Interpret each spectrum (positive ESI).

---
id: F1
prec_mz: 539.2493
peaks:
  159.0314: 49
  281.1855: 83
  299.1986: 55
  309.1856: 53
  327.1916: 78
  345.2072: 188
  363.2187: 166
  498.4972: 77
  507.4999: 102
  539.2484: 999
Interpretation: Likely formula C27H38O11 ([M+H]+, ion C27H39O11+). It comes off at 304 s.

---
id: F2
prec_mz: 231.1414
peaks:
  93.0701: 49  # C7H9+
  97.0643: 130  # C6H9O+
  111.1146: 106
  135.1167: 441  # C10H15+ (loss of C2H8O2S)
  137.1245: 75
  153.1269: 743  # C10H17O+ (loss of C2H6OS)
  171.0924: 55
  171.1390: 233  # C10H19O2+ (loss of C2H4S)
  173.1487: 51
  231.1424: 999  # precursor
Interpretation: Ion formula probably C12H23O2S+. Another ion of the same compound would help confirm this. It comes off at 325 s.

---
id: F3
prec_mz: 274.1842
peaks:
  95.0846: 47  # C7H11+
  135.1159: 31
  145.0289: 42
  161.1298: 47
  169.1033: 91
  179.1438: 36
  229.1278: 216  # C12H21O2S+ (loss of C2H7N)
  257.1567: 999  # C14H25O2S+ (loss of NH3)
  258.1623: 100
  274.1836: 313  # precursor
Interpretation: Ion formula probably C14H28NO2S+. It comes off at 351 s.

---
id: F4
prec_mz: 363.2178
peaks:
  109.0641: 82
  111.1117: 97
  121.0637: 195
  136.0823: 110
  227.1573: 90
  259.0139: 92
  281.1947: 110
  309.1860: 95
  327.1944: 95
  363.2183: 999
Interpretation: Likely formula C21H30O5 ([M+H]+, ion C21H31O5+). It comes off at 326 s.

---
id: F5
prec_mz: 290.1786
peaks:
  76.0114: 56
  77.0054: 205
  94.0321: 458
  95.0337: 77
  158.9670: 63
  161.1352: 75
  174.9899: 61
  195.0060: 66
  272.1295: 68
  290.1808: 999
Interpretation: Formula candidates: C14H28NO3S+ 0.70. If right, neutral C14H27NO3S, [M+H]+. Under C14H28NO3S+: fragments: 161.1352 C9H21S+, 94.0321 C2H8NOS+, 77.0054 C2H5OS+. Precursor loses C5H7NO3 to 161.1352. It comes off at 313 s.

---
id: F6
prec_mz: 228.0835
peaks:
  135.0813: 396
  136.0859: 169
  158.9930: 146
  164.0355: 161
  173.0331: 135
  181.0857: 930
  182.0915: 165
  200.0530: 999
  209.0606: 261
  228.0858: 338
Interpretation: Precursor loses C2H4 to 200.0530. It comes off at 316 s.

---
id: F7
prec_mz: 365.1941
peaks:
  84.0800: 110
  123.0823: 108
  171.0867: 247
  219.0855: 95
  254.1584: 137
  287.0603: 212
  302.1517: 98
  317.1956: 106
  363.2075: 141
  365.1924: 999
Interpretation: Not annotated. It comes off at 282 s.

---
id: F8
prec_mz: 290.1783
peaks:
  77.0063: 750  # C2H5OS+
  94.0321: 999  # C2H8NOS+
  134.0083: 104
  140.1148: 111
  149.9960: 168
  152.0580: 94
  192.0348: 98
  217.1263: 229  # C11H21O2S+ (loss of C3H7NO)
  265.0925: 108
  290.1768: 333  # precursor
Interpretation: Ion formula probably C14H28NO3S+. It comes off at 310 s.

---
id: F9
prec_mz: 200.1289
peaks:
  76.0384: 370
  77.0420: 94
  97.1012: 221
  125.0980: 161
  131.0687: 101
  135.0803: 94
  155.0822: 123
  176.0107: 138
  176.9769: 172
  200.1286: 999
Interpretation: Ion formula probably C10H18NO3+. It comes off at 279 s.

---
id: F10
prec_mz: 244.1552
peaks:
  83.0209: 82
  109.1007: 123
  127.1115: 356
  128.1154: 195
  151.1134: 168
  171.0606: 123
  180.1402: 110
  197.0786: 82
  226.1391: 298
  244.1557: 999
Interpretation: Ion formula probably C12H22NO4+. A better scan would help confirm this. It comes off at 299 s.

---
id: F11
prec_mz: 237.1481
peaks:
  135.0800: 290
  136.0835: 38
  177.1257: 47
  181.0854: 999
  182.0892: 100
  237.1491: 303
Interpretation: Formula candidates: C14H21O3+ 0.64. Under C14H21O3+: peaks explained: 181.0854 C10H13O3+, 135.0800 C9H11O+. Precursor loses C4H8 to 181.0854. It comes off at 315 s.

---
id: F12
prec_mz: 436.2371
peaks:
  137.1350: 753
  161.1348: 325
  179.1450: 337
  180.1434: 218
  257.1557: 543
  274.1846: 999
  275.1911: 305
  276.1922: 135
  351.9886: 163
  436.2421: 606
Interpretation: Precursor loses C6H10O5 to 274.1846. It comes off at 328 s.

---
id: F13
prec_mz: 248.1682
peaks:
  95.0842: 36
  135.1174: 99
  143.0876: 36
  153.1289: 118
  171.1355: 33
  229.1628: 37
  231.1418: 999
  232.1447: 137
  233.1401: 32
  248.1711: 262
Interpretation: Formula candidates: C12H26NO2S+ 0.78. If right, neutral C12H25NO2S, [M+H]+. Under C12H26NO2S+: peaks explained: 231.1418 C12H23O2S+, 153.1289 C10H17O+, 135.1174 C10H15+. Precursor loses NH3 to 231.1418. It comes off at 327 s.

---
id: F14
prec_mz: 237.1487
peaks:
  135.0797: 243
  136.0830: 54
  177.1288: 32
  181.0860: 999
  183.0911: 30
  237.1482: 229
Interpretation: Formula candidates: C14H21O3+ 0.86. Under C14H21O3+: peaks explained: 181.0860 C10H13O3+, 135.0797 C9H11O+. Precursor loses C4H8 to 181.0860. It comes off at 317 s.

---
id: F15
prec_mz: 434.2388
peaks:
  136.0810: 92
  169.0850: 134  # C9H13O3+
  181.0618: 84
  181.0854: 999  # C10H13O3+
  214.0925: 90  # C6H16NO7+
  237.1190: 131
  237.1485: 932  # C14H21O3+
  238.1556: 148
  241.1784: 98  # C14H25O3+
  303.0787: 90
Interpretation: Ion formula probably C20H36NO9+. A better scan would help confirm this. It comes off at 318 s.

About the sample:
Source: Mus musculus
Acquired on: Bruker impact HD (Q-TOF)
Time: embryonic day 17.5
Material: urine
Project: Maternal and fetal metabolites during MIA (mouse) Streptomycin/control E17.5
MassIVE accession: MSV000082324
